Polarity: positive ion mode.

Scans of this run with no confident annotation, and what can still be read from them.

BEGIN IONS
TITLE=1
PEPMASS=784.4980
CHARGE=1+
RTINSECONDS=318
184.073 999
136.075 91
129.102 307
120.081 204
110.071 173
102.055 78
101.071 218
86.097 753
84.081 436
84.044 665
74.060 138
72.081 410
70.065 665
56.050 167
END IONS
Small ions: 129.102 C6H13N2O+, 120.081 C8H10N+, 110.071 C5H8N3+, 102.055 C4H8NO2+, 101.071 C4H9N2O+, 86.097 C5H12N+, 84.081 C5H10N+, 84.044 C4H6NO+, 74.060 C3H8NO+, 72.081 C4H10N+, 70.065 C4H8N+, 56.050 C3H6N+. Often a marker: 120.081 (phenylalanine immonium), 110.071 (histidine immonium), 84.081 (lysine or pipecolate immonium); isomers are possible.

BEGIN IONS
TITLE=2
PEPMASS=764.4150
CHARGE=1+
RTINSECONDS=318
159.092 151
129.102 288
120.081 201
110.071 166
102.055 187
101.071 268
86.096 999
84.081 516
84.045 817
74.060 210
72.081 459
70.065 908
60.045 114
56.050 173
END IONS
Small ions: 159.092 C10H11N2+, 129.102 C6H13N2O+, 120.081 C8H10N+, 110.071 C5H8N3+, 102.055 C4H8NO2+, 101.071 C4H9N2O+, 86.096 C5H12N+, 84.081 C5H10N+, 84.045 C4H6NO+, 74.060 C3H8NO+, 72.081 C4H10N+, 70.065 C4H8N+, 60.045 C2H6NO+, 56.050 C3H6N+. Often a marker: 159.092 (tryptophan immonium), 120.081 (phenylalanine immonium), 110.071 (histidine immonium); isomers are possible.

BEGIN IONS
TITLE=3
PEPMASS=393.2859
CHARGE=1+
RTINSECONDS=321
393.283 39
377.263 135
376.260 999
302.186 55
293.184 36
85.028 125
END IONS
[M+NH4]+ of C21H33N3O3; best candidate, uncertain: CC(C)(C)C(=O)Nc1cc(NC(=O)C(C)(C)C)cc(NC(=O)C(C)(C)C)c1. Likely class: Benzene and substituted derivatives. Confidence 0.54.
Annotated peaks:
- 393.283 = C21H37N4O3+ precursor
- 376.260 = C21H34N3O3+ (NH3 lost)
- 85.028 = C4H5O2+
Possible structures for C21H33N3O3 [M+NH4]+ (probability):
- CC(C)(C)C(=O)Nc1cc(NC(=O)C(C)(C)C)cc(NC(=O)C(C)(C)C)c1, p=54%
- none of these, p=46%

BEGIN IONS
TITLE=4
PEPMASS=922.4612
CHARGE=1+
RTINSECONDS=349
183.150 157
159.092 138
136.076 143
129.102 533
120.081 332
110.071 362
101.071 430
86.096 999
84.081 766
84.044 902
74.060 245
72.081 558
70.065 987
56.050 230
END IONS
Small ions: 159.092 C10H11N2+, 136.076 C8H10NO+, 129.102 C6H13N2O+, 120.081 C8H10N+, 110.071 C5H8N3+, 101.071 C4H9N2O+, 86.096 C5H12N+, 84.081 C5H10N+, 84.044 C4H6NO+, 74.060 C3H8NO+, 72.081 C4H10N+, 70.065 C4H8N+, 56.050 C3H6N+. Often a marker: 120.081 (phenylalanine immonium), 110.071 (histidine immonium), 86.096 (leucine or isoleucine immonium); isomers are possible.

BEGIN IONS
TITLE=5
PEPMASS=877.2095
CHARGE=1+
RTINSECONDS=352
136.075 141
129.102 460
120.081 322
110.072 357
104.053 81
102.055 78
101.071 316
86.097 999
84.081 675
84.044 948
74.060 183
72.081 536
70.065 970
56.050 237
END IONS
Small ions: 136.075 C8H10NO+, 129.102 C6H13N2O+, 120.081 C8H10N+, 110.072 C5H8N3+, 102.055 C4H8NO2+, 101.071 C4H9N2O+, 86.097 C5H12N+, 84.081 C5H10N+, 84.044 C4H6NO+, 74.060 C3H8NO+, 72.081 C4H10N+, 70.065 C4H8N+, 56.050 C3H6N+. Often a marker: 120.081 (phenylalanine immonium), 110.072 (histidine immonium), 86.097 (leucine or isoleucine immonium); isomers are possible.

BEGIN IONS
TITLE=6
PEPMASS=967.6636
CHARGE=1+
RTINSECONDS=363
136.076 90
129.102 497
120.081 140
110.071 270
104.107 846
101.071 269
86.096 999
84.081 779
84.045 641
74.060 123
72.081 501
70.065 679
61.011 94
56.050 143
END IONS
Small ions: 136.076 C8H10NO+, 129.102 C6H13N2O+, 120.081 C8H10N+, 110.071 C5H8N3+, 104.107 C5H14NO+, 101.071 C4H9N2O+, 86.096 C5H12N+, 84.081 C5H10N+, 84.045 C4H6NO+, 74.060 C3H8NO+, 72.081 C4H10N+, 70.065 C4H8N+, 56.050 C3H6N+. Often a marker: 110.071 (histidine immonium), 104.107 (choline), 84.081 (lysine or pipecolate immonium); isomers are possible.

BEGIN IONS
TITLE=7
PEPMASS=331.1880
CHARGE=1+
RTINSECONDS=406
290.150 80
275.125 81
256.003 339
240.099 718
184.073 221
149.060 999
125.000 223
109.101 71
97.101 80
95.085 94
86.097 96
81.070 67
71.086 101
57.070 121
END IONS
Ion formula probably C18H28NaO4+. Confidence 0.66.
Annotated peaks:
- 275.125 = C14H20NaO4+ (C4H8 lost)
- 184.073 = C9H12O4+•
- 149.060 = C9H9O2+ (C9H19NaO2 lost)
- 109.101 = C8H13+
- 97.101 = C7H13+
- 95.085 = C7H11+
- 81.070 = C6H9+
- 71.086 = C5H11+
- 57.070 = C4H9+
Possible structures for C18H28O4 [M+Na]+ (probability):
- 5-O-Methylembelin, CCCCCCCCCCCC1=C(O)C(=O)C=C(OC)C1=O, p=10%
- 2-(2-heptoxyethoxy)ethyl benzoate, CCCCCCCOCCOCCOC(=O)c1ccccc1, p=4%
- none of these, p=86%

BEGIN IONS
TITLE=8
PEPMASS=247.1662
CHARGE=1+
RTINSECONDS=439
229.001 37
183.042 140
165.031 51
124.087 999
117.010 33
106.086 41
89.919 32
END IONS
Ion formula probably C12H19N6+. A better scan would help confirm this. Confidence 0.89.
Annotated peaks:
- 124.087 = C6H10N3+ (C6H9N3 lost)

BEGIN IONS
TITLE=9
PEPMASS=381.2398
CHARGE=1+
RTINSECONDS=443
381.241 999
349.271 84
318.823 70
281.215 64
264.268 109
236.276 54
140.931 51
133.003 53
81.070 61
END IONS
Ion formula probably C23H34NaO3+. This ion alone may not settle the call.

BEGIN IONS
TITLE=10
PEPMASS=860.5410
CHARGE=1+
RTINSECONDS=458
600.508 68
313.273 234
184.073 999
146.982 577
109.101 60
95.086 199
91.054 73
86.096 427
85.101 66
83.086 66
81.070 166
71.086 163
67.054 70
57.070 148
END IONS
Ion formula probably C46H80NNaO10P+. This ion alone may not settle the call. Confidence 0.54.
Annotated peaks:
- 600.508 = C33H72NNaO4P+
- 313.273 = C19H37O3+
- 146.982 = C2H5NaO4P+
- 109.101 = C8H13+
- 95.086 = C7H11+
- 91.054 = C7H7+
- 86.096 = C5H12N+
- 85.101 = C6H13+
- 83.086 = C6H11+
- 81.070 = C6H9+
- 71.086 = C5H11+
- 67.054 = C5H7+
- 57.070 = C4H9+

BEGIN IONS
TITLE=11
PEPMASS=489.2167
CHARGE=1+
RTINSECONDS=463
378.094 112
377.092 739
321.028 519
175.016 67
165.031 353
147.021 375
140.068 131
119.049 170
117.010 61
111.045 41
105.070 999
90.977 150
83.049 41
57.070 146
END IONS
Ion formula probably C23H39O7P2+. This ion alone may not settle the call. Confidence 0.52.
Annotated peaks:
- 377.092 = C15H23O7P2+ (C8H16 lost)
- 321.028 = C11H15O7P2+ (C12H24 lost)
- 175.016 = C6H8O4P+
- 165.031 = C5H10O4P+
- 147.021 = C5H8O3P+
- 119.049 = C8H7O+
- 111.045 = C6H7O2+
- 105.070 = C8H9+
- 83.049 = C5H7O+
- 57.070 = C4H9+

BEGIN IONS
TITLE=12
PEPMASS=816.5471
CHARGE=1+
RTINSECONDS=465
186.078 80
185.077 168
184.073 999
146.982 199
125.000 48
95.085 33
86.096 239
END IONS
Ion formula probably C45H80NNaO8P+. This ion alone may not settle the call. Confidence 0.50.
Annotated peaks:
- 146.982 = C2H5NaO4P+
- 86.096 = C5H12N+

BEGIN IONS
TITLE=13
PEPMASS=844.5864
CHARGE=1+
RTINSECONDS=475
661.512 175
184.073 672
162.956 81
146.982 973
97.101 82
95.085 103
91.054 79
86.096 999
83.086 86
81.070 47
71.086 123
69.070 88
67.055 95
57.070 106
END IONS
Small ions: 97.101 C7H13+, 95.085 C7H11+, 91.054 C7H7+, 86.096 C5H12N+, 83.086 C6H11+, 71.086 C5H11+, 69.070 C5H9+, 67.055 C5H7+, 57.070 C4H9+.

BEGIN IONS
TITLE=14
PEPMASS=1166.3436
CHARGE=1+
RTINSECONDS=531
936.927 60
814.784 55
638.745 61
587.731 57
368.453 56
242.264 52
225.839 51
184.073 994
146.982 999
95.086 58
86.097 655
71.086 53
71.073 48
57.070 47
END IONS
Small ions: 95.086 C7H11+, 86.097 C5H12N+, 71.086 C5H11+.

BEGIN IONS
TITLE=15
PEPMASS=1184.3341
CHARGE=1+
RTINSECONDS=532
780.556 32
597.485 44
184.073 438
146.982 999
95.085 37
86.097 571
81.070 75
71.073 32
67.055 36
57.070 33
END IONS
Small ions: 86.097 C5H12N+, 81.070 C6H9+.

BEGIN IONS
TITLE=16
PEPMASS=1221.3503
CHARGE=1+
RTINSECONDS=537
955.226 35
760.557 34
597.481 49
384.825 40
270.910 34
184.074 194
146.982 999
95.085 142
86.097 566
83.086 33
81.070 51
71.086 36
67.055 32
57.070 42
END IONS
Small ions: 95.085 C7H11+, 86.097 C5H12N+, 81.070 C6H9+.

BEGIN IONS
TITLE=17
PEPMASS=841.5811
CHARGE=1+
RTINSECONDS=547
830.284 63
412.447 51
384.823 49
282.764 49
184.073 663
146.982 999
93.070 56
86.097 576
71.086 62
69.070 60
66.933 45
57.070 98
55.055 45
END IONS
Small ions: 93.070 C7H9+, 86.097 C5H12N+, 71.086 C5H11+, 69.070 C5H9+, 57.070 C4H9+.

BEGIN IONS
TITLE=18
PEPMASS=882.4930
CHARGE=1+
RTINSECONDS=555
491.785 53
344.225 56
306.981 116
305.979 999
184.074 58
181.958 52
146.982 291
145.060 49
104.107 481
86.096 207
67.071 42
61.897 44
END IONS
Small ions: 104.107 C5H14NO+, 86.096 C5H12N+. Often a marker: 104.107 (choline); isomers are possible.
